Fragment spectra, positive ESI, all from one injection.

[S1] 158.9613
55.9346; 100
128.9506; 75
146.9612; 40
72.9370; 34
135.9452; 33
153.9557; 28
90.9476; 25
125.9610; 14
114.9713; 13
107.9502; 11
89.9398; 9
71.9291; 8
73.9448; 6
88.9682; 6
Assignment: Reads as inorganic or metal-containing ion. RT = 2.1 min

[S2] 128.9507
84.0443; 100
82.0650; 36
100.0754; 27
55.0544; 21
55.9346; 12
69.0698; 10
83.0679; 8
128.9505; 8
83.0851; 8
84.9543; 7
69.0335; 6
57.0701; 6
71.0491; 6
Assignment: Best ion formula, uncertain: C2H3Cl2O2+. This spectrum alone may not be enough to confirm it. Some main peaks are unassigned, so the spectrum may be mixed. RT = 1.9 min

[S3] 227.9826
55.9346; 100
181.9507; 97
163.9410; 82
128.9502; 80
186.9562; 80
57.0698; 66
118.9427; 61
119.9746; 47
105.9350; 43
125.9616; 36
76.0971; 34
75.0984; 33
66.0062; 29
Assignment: Reads as inorganic or metal-containing ion. RT = 2.0 min

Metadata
Acquired on: Q Exactive
Run type: pooled QC
Data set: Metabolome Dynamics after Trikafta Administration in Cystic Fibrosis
Keywords: Cystic fibrosis, TRIKAFTA
Accession: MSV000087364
